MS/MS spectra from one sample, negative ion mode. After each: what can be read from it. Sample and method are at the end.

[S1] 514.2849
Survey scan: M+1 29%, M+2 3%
79.9578,100
80.9574,5
80.9658,16 <HO3S->
81.9537,96
81.9612,13
82.9615,13
106.9821,8
108.9779,10 <CHO6->
126.0045,5 <CH4NO6->
[M-H]- of C26H45NO7S; probably Taurocholic acid, CC(CCC(=O)NCCS(=O)(=O)O)C1CCC2C3C(O)CC4CC(O)CCC4(C)C3CC(O)C12C or a near isomer. It comes off at 7.1 min. Collision energy 53.
Possible structures for C26H45NO7S [M-H]- (probability): taurohyocholic acid, CC(CCC(=O)NCCS(=O)(=O)O)C1CCC2C3C(O)C(O)C4CC(O)CCC4(C)C3CCC12C, p=0.07; Taurocholic acid, CC(CCC(=O)NCCS(=O)(=O)O)C1CCC2C3C(O)CC4CC(O)CCC4(C)C3CC(O)C12C, p=0.06; CC(CCC(=O)NCCS(=O)(=O)O)C1CCC2C3(O)CCC4CC(O)CCC4(C)C3CC(O)C12C, p=0.04; none of these, p=0.83

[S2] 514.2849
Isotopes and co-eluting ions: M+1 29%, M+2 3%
79.9578,100
80.9657,10 <HO3S->
81.9537,83
82.9614,10
91.9933,8
106.9821,8
108.9779,9 <CHO6->
124.0088,6
126.0048,6 <CH4NO6->
[M-H]- of C26H45NO7S; probably Taurocholic acid, CC(CCC(=O)NCCS(=O)(=O)O)C1CCC2C3C(O)CC4CC(O)CCC4(C)C3CC(O)C12C or a near isomer. Class: Steroids and steroid derivatives. It comes off at 7.1 min. Collision energy 53.
Possible structures for C26H45NO7S [M-H]- (probability): taurohyocholic acid, CC(CCC(=O)NCCS(=O)(=O)O)C1CCC2C3C(O)C(O)C4CC(O)CCC4(C)C3CCC12C, p=0.07; Taurocholic acid, CC(CCC(=O)NCCS(=O)(=O)O)C1CCC2C3C(O)CC4CC(O)CCC4(C)C3CC(O)C12C, p=0.06; CC(CCC(=O)NCCS(=O)(=O)O)C1CCC2C3(O)CCC4CC(O)CCC4(C)C3CC(O)C12C, p=0.04; none of these, p=0.83

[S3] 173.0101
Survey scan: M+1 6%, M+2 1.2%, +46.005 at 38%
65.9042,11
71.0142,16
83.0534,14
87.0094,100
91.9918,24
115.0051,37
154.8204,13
Losses from the precursor: C3H2O3 to 87.0094. Low-mass fragments fit 71.0142 C3H3O2-. It comes off at 7.2 min. Collision energy 53.

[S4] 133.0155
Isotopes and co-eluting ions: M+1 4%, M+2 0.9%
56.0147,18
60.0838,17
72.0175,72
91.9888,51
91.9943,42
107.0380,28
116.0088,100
Best ion formula, uncertain: C5HN4O-. A better scan would help confirm this. Much of the strong signal is not assigned to this ion. It comes off at 7.2 min. Collision energy 53.

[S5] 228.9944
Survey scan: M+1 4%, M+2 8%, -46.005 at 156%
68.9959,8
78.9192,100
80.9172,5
Ion formula C4H3F6O4-; adduct and structure open. A better scan would help confirm this. Much of the strong signal is not assigned to this ion. It comes off at 7.3 min. Collision energy 53.

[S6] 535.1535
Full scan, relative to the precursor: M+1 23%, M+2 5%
65.0146,9 <C3HN2->
65.9986,12 <C3NO->
79.9579,4
91.9930,6
92.0262,52 <C4H2N3->
93.0238,5
93.0296,10
108.0217,25 <C6H4O2-•>
109.0249,8
126.0324,48 <C6H6O3-•>
127.0359,11
135.0327,100 <C7H5NO2-•>
136.0368,29
267.0736,11 <C10H11N4O5->
268.0762,11
Best ion formula, uncertain: C20H23N8O10-. It comes off at 7.4 min. Collision energy 53.
Possible structures for C10H12N4O5 [2M-H]- (probability): Inosine, O=c1nc[nH]c2c1ncn2C1OC(CO)C(O)C1O, p=0.30; none of these, p=0.70

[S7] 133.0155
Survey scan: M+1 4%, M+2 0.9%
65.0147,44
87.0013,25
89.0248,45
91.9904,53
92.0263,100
Best ion formula, uncertain: C5HN4O-. Much of the strong signal is not assigned to this ion. It comes off at 7.4 min. Collision energy 53.

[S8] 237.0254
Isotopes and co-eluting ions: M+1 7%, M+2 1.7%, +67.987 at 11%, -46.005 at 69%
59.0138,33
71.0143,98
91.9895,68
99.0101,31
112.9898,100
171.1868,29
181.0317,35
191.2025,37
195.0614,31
Best ion formula, uncertain: C7H9O9-. This ion alone may not settle the call. Much of the strong signal is not assigned to this ion. It comes off at 7.4 min. Collision energy 53.

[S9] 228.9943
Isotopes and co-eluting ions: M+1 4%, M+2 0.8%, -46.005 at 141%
68.9958,100 <CF3- loss of C3H3F3O4>
69.9992,29
91.9916,13
112.9867,21
113.9902,14
125.0590,11
140.1180,10
Ion formula C4H3F6O4-; adduct and structure open. Class: Organooxygen compounds. A better scan would help confirm this. It comes off at 7.4 min. Collision energy 53.

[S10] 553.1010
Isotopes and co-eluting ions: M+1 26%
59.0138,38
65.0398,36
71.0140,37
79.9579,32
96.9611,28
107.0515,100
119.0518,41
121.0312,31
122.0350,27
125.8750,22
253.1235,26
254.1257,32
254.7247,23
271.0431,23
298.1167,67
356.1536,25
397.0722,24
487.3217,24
Best ion formula, uncertain: C24H25O13S-. It comes off at 7.5 min. Collision energy 53.

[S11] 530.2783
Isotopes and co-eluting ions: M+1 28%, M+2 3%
59.0337,4
79.9578,100
80.9656,12 <HO3S->
106.9824,9
124.0089,4
Likely formula C26H45NO8S ([M-H]-, ion C26H44NO8S-). Class: Steroids and steroid derivatives. It comes off at 7.6 min. Collision energy 53.

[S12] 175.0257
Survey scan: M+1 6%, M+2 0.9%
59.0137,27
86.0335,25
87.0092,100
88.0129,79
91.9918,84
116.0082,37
Possibly a dimer of the ion at 87.0092. Low-mass fragments fit 87.0092 C3H3O3-, 59.0137 C2H3O2-. It comes off at 7.7 min. Collision energy 53.

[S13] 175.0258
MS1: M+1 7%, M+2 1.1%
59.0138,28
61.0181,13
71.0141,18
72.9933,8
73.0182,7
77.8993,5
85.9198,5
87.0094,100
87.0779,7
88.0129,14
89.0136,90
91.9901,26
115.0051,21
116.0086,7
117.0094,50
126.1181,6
Best ion formula, uncertain: C6H7O6-. It comes off at 7.8 min. Collision energy 53.

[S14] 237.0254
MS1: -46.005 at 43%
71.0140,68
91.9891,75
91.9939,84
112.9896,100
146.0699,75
Best ion formula, uncertain: C7H9O9-. This ion alone may not settle the call. Much of the strong signal is not assigned to this ion. It comes off at 7.8 min. Collision energy 53.

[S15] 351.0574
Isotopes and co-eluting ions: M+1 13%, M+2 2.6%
55.0187,11 <C3H3O->
57.0697,10
59.0137,22 <C2H3O2->
64.9861,10
69.0535,10
71.0140,17 <C3H3O2->
87.0096,100 <C3H3O3->
88.0126,18
88.9202,10
89.0137,27
91.9883,13
91.9932,15
98.8812,10
115.0051,25
117.0096,14
154.0959,10
175.0254,19 <C6H7O6- loss of C6H8O6>
177.0306,15
Best ion formula, uncertain: C12H15O12-. It comes off at 7.8 min. Collision energy 53.
Possible structures for C6H8O6 [2M-H]- (probability): Ascorbic acid, O=C1OC(C(O)CO)C(O)=C1O, p=0.11; 2-oxopropanoyl 2,3-dihydroxypropanoate, CC(=O)C(=O)OC(=O)C(O)CO, p=0.06; 5-dehydro-4-deoxy-glucuronic acid, O=CC(O)C(O)CC(=O)C(=O)O, p=0.04; 4,5,6-trihydroxy-2,3-dioxohexanal, O=CC(=O)C(=O)C(O)C(O)CO (in silico), p=0.03; none of these, p=0.76

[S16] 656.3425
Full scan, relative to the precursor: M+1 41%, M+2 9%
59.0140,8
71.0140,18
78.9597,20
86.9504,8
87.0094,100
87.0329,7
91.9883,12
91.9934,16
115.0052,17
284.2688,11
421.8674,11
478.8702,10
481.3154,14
Low-mass fragments fit 71.0140 C3H3O2-, 59.0140 C2H3O2-. It comes off at 7.8 min. Collision energy 53.

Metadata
Acquired on: Thermo Q Exactive Orbitrap
This injection: run type: pooled QC; material: Duodenum; chromatography: HILIC; Merck SeQuant ZIC-HILIC (150 x 2.1 mm, 5 µm)
Dataset: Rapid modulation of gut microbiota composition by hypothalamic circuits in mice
